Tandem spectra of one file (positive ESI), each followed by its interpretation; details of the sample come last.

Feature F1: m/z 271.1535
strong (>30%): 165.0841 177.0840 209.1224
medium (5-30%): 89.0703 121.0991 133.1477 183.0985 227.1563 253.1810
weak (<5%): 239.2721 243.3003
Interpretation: Best ion formula, uncertain: C14H23O5+. This scan alone may not settle the call. Much of the strong signal is not assigned to this ion. RT = 910 s

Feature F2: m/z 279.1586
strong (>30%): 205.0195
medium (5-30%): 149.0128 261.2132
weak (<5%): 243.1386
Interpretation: The ion is C16H23O4+. This scan alone may not settle the call. Much of the strong signal is not assigned to this ion. RT = 912 s

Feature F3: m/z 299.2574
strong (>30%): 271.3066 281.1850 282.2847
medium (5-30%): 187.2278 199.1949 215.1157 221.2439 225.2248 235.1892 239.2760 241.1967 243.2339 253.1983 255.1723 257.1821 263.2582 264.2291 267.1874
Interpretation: Best ion formula, uncertain: C18H35O3+. This scan alone may not settle the call. Much of the strong signal is not assigned to this ion. RT = 917 s

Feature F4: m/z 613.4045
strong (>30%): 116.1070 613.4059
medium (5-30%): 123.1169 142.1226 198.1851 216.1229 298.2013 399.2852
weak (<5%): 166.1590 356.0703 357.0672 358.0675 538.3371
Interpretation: Ion C32H57N2O9+, likely [M+H]+ of C32H56N2O9; structure open. (p = 0.75). RT = 914 s.
Annotated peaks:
613.4059 precursor
399.2852 C21H39N2O5+
298.2013 C16H28NO4+
216.1229 C10H18NO4+
198.1851 C12H24NO+
166.1590 C11H20N+
142.1226 C8H16NO+
123.1169 C9H15+
116.1070 C6H14NO+

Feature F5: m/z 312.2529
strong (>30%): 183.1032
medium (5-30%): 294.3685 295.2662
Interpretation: Best ion formula, uncertain: C18H34NO3+. This scan alone may not settle the call. RT = 920 s

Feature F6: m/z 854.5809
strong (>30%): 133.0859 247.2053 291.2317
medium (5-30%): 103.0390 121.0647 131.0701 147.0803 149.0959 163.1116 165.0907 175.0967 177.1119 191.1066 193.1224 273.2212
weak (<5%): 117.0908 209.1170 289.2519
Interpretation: Tentatively CCCCCCCCCc1ccc(OCCOCCOCCOCCOCCOCCOCCOCCOCCOCCOCCOCCOCCOCCO)cc1 or a related isomer (C43H80O15, [M+NH4]+). Class: Phenol ethers. (p = 0.52). RT = 912 s.
Chance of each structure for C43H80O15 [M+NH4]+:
15% CCCCCCCCCc1ccc(OCCOCCOCCOCCOCCOCCOCCOCCOCCOCCOCCOCCOCCOCCO)cc1
4% CCC(C)CCC(CC)c1ccc(OCCOCCOCCOCCOCCOCCOCCOCCOCCOCCOCCOCCOCCOCCO)cc1
3% CCCCCCC(C)(C)c1ccc(OCCOCCOCCOCCOCCOCCOCCOCCOCCOCCOCCOCCOCCOCCO)cc1
78% other
Annotated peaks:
291.2317 C19H31O2+
273.2212 C19H29O+
247.2053 C17H27O+
209.1170 C12H17O3+
193.1224 C12H17O2+
191.1066 C12H15O2+
177.1119 C8H17O4+
175.0967 C8H15O4+
165.0907 C10H13O2+
163.1116 C11H15O+
149.0959 C10H13O+
147.0803 C10H11O+
133.0859 C6H13O3+
131.0701 C6H11O3+
121.0647 C8H9O+
117.0908 C6H13O2+
103.0390 C4H7O3+

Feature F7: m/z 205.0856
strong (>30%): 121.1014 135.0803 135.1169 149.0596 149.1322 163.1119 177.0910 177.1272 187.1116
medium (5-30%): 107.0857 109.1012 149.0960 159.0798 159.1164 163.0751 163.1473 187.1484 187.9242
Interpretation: The ion is C12H13O3+. RT = 920 s

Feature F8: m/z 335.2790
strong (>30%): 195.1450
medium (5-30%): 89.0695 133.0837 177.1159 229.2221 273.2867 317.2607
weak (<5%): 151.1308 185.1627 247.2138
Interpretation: The ion is C18H39O5+. This scan alone may not settle the call. Much of the strong signal is not assigned to this ion. RT = 890 s

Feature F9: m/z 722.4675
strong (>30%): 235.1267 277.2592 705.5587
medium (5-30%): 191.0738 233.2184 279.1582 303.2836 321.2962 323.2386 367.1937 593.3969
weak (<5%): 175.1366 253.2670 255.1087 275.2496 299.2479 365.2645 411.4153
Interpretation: The ion is C36H68NO13+. This scan alone may not settle the call. Much of the strong signal is not assigned to this ion. RT = 887 s

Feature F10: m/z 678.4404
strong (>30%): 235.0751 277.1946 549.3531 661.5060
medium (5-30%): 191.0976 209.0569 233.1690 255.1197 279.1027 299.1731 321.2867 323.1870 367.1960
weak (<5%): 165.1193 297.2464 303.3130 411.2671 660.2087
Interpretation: The ion is C34H64NO12+. This scan alone may not settle the call. (p = 0.97). RT = 903 s.
Annotated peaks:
367.1960 C16H31O9+
323.1870 C18H27O5+
279.1027 C18H15O3+
277.1946 C21H25+
235.0751 C16H11O2+

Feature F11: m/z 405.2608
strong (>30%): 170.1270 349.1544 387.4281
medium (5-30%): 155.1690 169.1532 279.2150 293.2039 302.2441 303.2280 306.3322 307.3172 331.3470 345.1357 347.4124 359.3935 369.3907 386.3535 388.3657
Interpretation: The ion is C22H38NaO5+. Another ion of the same compound would help confirm this. RT = 891 s

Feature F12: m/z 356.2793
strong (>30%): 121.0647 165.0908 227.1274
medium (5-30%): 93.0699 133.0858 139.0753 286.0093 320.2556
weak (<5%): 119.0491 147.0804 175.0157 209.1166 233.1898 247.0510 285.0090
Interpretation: Tentatively CC(C)(C)CC(C)(C)c1ccc(OCCOCCOCCO)cc1 or a related isomer (C20H34O4, [M+NH4]+). (p = 0.52). RT = 899 s.
Chance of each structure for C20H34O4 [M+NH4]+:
45% CC(C)(C)CC(C)(C)c1ccc(OCCOCCOCCO)cc1
6% CCCCCC(C)(C)c1ccc(OCCOCCOCCO)cc1
49% other
Annotated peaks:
227.1274 C12H19O4+
165.0908 C10H13O2+
147.0804 C10H11O+
139.0753 C8H11O2+
121.0647 C8H9O+
93.0699 C7H9+

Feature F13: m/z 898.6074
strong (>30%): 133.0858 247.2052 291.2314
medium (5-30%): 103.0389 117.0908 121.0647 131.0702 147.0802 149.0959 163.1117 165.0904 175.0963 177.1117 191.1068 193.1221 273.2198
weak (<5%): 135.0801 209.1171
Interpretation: Tentatively CCCCCCCCCc1ccc(OCCOCCOCCOCCOCCOCCOCCOCCOCCOCCOCCOCCOCCOCCOCCO)cc1 or a related isomer (C45H84O16, [M+NH4]+). This scan alone may not settle the call. (p = 0.51). RT = 906 s.
Chance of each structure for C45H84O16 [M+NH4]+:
18% CCCCCCCCCc1ccc(OCCOCCOCCOCCOCCOCCOCCOCCOCCOCCOCCOCCOCCOCCOCCO)cc1
3% CCCCCC(C)(CC)c1ccc(OCCOCCOCCOCCOCCOCCOCCOCCOCCOCCOCCOCCOCCOCCOCCO)cc1
79% other
Annotated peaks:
291.2314 C19H31O2+
273.2198 C19H29O+
247.2052 C17H27O+
209.1171 C12H17O3+
193.1221 C12H17O2+
191.1068 C12H15O2+
177.1117 C8H17O4+
175.0963 C8H15O4+
165.0904 C10H13O2+
163.1117 C11H15O+
149.0959 C10H13O+
147.0802 C10H11O+
135.0801 C9H11O+
133.0858 C6H13O3+
131.0702 C6H11O3+
121.0647 C8H9O+
117.0908 C6H13O2+
103.0389 C4H7O3+

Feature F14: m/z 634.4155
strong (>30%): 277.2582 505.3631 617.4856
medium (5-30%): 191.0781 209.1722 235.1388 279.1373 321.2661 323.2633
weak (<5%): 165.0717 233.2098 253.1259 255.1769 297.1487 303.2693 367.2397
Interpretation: The ion is C32H60NO11+. This scan alone may not settle the call. Much of the strong signal is not assigned to this ion. RT = 919 s

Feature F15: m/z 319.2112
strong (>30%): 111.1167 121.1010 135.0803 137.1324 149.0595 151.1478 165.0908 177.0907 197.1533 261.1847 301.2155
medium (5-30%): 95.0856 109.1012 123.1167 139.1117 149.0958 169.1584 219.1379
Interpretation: Low-mass fragments fit 151.1478 C11H19+, 137.1324 C10H17+, 123.1167 C9H15+, 121.1010 C9H13+, 111.1167 C8H15+, 109.1012 C8H13+, 95.0856 C7H11+. No confident formula. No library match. RT = 905 s

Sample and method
Organism: Homo sapiens
Mass spectrometer: LTQ Orbitrap Velos
Study design: Lipidomics of primary human lung fibroblasts infected with recombinant MERS coronavirus (icMERS-CoV) or mock-infected, sampled over a 0 to 48 h time course. The design aims to capture host lipid responses to infection.
Preparation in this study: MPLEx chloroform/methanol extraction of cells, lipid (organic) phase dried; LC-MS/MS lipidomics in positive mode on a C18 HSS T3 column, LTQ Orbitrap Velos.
This injection: treatment: icMERS-CoV infection; time: 48 h; method: lipidomics LC-MS/MS, HSST3 column, positive mode; material: primary lung fibroblasts
Title: Primary human fibroblasts Lipidome response to an icMERS coronavirus (GNPS)
MassIVE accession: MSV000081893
